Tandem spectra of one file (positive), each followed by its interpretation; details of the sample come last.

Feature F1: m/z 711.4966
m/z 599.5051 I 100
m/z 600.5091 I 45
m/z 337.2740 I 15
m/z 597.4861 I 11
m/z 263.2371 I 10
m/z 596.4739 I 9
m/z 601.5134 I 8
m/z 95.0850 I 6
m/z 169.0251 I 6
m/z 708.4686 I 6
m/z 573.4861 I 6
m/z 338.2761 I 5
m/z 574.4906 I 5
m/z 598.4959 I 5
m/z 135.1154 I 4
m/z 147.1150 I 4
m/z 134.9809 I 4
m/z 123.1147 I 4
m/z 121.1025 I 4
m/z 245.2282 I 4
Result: Fragments: 337.2740 C21H37O3+, 263.2371 C18H31O+, 169.0251 C4H10O5P+, 95.0850 C7H11+. Best ion formula, uncertain: C40H72O8P+. RT 8.9 min.

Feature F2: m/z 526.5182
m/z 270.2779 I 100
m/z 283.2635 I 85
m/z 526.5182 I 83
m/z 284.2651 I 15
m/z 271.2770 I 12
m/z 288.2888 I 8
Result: Best ion formula, uncertain: C33H68NO3+. This spectrum alone may not be enough to confirm it. Estimated probability 0.75. RT 9.0 min.

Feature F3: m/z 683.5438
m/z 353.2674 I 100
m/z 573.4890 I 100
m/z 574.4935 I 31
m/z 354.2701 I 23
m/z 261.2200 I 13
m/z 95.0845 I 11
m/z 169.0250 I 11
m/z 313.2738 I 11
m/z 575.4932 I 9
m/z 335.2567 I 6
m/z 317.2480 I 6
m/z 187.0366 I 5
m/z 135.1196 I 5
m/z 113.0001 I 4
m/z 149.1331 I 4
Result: Composition C38H76NaO8+; not identified further. A better scan would help confirm this. Estimated probability 0.95. RT 8.5 min.

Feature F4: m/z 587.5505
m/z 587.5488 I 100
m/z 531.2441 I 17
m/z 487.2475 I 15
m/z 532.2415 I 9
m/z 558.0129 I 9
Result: Composition C36H72N2NaO2+; not identified further. Another ion of the same compound would help confirm this. RT 8.8 min.

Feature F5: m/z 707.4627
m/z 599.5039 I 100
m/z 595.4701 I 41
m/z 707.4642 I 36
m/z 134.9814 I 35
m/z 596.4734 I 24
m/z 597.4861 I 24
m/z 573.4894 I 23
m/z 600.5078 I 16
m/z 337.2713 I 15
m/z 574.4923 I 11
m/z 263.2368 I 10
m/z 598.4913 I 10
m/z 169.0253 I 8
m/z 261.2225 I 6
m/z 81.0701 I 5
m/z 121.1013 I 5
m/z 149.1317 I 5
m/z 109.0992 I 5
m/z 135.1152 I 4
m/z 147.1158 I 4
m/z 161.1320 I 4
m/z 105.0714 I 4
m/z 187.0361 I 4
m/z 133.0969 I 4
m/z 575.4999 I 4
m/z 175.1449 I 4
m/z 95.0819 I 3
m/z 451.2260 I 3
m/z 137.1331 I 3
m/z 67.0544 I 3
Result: Best ion formula, uncertain: C38H69NaO8P+. Another ion of the same compound would help confirm this. RT 9.4 min.

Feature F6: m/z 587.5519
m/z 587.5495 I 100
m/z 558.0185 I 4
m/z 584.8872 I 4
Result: Composition C36H72N2NaO2+; not identified further. Another ion of the same compound would help confirm this. RT 9.0 min.

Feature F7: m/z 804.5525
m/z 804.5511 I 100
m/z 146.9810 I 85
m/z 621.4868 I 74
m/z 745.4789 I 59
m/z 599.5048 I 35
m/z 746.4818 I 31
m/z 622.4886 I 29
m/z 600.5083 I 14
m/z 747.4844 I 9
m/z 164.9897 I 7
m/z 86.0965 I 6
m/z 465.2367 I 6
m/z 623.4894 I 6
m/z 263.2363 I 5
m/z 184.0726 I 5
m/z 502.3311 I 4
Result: Mass differences fit C3H9N to 745.4789. A weak lead: PC 36:4, C44H80NO8P, [M+Na]+. Estimated probability 0.60. RT 9.7 min.

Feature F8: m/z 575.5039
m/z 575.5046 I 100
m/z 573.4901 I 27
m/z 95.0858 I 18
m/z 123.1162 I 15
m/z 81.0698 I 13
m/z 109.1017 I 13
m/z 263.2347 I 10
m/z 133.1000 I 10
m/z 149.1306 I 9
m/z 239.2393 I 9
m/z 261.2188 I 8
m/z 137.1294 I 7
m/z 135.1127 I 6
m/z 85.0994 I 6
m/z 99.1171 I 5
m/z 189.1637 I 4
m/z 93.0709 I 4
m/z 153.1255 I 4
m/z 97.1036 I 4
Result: Main product ions: 123.1162 C9H15+, 95.0858 C7H11+, 81.0698 C6H9+. Best ion formula, uncertain: C37H67O4+. Estimated probability 0.56. RT 9.5 min.

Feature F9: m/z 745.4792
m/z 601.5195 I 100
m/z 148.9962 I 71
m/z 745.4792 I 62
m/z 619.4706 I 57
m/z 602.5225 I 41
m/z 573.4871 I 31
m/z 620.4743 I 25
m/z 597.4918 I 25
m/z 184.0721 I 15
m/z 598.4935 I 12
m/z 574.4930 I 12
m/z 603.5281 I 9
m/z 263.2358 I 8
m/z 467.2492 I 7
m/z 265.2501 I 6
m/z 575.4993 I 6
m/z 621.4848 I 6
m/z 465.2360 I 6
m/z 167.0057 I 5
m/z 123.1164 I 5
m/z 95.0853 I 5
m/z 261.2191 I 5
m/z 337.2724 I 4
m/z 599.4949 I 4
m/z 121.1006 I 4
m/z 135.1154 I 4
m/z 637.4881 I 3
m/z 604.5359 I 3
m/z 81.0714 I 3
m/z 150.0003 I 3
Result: Best ion formula, uncertain: C41H71NaO8P+. Estimated probability 0.71. RT 9.8 min.
Ranked candidates for C41H71O8P [M+Na]+: 43% CCC=CCC=CCC=CCCCCCCCC(=O)OC(COC(=O)CCCCCCCC=CCC=CCCCCC)COP(=O)(O)OCC | 5% CCC=CCC=CCC=CCC=CCCCCCCC(=O)OC(COC(=O)CCCCCCCC=CCCCCCC)COP(=O)(O)OCC | 52% none of these

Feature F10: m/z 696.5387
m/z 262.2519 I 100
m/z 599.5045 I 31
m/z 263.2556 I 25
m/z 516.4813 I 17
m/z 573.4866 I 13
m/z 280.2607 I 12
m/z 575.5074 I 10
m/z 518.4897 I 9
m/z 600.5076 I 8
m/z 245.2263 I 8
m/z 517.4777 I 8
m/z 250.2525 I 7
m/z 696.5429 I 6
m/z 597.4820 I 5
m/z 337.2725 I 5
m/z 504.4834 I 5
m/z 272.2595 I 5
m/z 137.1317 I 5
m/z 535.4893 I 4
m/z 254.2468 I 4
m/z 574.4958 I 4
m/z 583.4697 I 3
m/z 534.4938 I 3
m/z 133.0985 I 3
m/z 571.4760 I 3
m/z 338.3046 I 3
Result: Main product ions: 599.5045 C39H67O4+, 262.2519 C18H32N+. A weak lead: HexCer 34:3;O2, C40H73NO8, [M+H]+. Estimated probability 0.63. RT 10.0 min.

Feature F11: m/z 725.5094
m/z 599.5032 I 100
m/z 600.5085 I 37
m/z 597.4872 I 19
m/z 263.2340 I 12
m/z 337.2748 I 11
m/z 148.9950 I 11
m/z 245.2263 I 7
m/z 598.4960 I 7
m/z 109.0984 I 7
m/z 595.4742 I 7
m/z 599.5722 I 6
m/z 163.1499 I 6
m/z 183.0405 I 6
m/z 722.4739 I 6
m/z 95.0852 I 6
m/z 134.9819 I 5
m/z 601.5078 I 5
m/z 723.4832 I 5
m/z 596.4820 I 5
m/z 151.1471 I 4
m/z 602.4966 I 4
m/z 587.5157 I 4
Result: Main product ions: 599.5032 C39H67O4+, 597.4872 C39H65O4+, 263.2340 C18H31O+. Likely formula C41H73O8P ([M+H]+, ion C41H74O8P+). Estimated probability 0.95. RT 9.2 min.
Ranked candidates for C41H73O8P [M+H]+: 30% CCCCCC=CCC=CCCCCCCCC(=O)OCC(COP(=O)(O)OCC)OC(=O)CCCCCCCC=CCC=CCCCCC | 9% CCC=CCC=CCC=CCCCCCCCCCC(=O)OC(COC(=O)CCCCCCCC=CCCCCCC)COP(=O)(O)OCC | 61% none of these

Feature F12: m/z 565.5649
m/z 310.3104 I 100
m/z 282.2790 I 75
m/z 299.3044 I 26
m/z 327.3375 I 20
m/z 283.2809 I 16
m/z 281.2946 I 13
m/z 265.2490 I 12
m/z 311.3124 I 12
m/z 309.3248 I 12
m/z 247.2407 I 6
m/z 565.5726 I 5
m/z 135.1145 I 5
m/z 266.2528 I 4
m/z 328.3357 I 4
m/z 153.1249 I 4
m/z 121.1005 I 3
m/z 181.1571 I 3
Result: Assigned ions: 310.3104 C20H40NO+, 299.3044 C18H39N2O+, 282.2790 C18H36NO+. [M+H]+ of C36H72N2O2; a weak lead is N-[2-(hexadecanoylamino)ethyl]octadecanamide, CCCCCCCCCCCCCCCCCC(=O)NCCNC(=O)CCCCCCCCCCCCCCC or something close to it. Class: Fatty Acyls. Estimated probability 0.52. RT 9.0 min.
Ranked candidates for C36H72N2O2 [M+H]+: 42% N-[2-(hexadecanoylamino)ethyl]octadecanamide, CCCCCCCCCCCCCCCCCC(=O)NCCNC(=O)CCCCCCCCCCCCCCC | 58% none of these

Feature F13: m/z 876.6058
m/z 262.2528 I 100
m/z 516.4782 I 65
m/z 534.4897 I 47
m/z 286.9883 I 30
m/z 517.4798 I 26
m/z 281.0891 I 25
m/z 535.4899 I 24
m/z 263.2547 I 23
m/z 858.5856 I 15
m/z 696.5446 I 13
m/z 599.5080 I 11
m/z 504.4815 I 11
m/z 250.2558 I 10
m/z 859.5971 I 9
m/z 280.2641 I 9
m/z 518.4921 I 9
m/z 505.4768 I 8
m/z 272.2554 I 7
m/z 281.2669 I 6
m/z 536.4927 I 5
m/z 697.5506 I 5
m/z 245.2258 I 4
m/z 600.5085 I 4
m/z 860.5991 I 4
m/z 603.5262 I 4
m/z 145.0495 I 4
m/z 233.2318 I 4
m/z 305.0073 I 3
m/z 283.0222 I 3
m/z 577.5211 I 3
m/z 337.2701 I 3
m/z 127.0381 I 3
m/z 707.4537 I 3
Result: Main product ions: 858.5856 C46H84NO13+, 516.4782 C34H62NO2+, 286.9883 C6H7O13+, 262.2528 C18H32N+. A weak lead: Hex2Cer 34:2;O3, C46H85NO14, [M+H]+. Estimated probability 0.67. RT 9.4 min.

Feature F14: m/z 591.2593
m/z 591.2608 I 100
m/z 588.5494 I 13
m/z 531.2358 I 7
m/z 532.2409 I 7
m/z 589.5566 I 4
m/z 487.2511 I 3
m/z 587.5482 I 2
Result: Mass differences fit C2H4O2 to 531.2358. Best ion formula, uncertain: C25H44NaO14+. A better scan would help confirm this. RT 8.8 min.

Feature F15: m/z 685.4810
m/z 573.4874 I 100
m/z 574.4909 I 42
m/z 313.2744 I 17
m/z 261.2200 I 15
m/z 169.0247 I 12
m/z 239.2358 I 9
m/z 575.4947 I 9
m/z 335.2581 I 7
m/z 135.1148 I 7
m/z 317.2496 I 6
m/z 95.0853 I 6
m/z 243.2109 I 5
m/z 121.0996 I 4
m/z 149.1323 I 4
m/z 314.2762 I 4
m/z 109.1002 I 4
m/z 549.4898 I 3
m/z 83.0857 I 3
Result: Main product ions: 573.4874 C37H65O4+, 313.2744 C19H37O3+, 261.2200 C18H29O+, 169.0247 C4H10O5P+. [M+H]+ of C38H69O8P; probably CCC=CCC=CCC=CCCCCCCCC(=O)OC(COC(=O)CCCCCCCCCCCCCCC)COP(=O)(O)OC or a near isomer. Estimated probability 0.89. RT 9.3 min.
Ranked candidates for C38H69O8P [M+H]+: 25% CCC=CCC=CCC=CCCCCCCCC(=O)OC(COC(=O)CCCCCCCCCCCCCCC)COP(=O)(O)OC | 3% CCC=CCC=CCC=CCCCCCCCC(=O)OCC(COP(=O)(O)OC)OC(=O)CCCCCCCCCCCCCCC (in silico) | 72% none of these

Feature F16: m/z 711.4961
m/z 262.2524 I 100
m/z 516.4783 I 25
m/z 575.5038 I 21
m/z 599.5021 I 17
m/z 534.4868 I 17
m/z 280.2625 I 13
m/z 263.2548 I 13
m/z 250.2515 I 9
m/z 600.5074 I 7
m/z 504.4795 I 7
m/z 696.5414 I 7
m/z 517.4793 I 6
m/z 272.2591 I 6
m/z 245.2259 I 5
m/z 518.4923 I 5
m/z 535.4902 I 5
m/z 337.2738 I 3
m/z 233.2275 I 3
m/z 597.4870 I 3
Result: Best ion formula, uncertain: C38H73NaO8P+. Another ion of the same compound would help confirm this. Much of the strong signal is not assigned to this ion. RT 10.0 min.

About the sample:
Source given for the study: food metagenome
Mass spectrometer: maXis
Preparation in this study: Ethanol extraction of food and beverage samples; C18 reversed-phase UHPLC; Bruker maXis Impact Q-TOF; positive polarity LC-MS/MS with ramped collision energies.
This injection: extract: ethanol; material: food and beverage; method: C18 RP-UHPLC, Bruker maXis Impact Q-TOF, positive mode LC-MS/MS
Study: Global Foodomics dataset 3500
MassIVE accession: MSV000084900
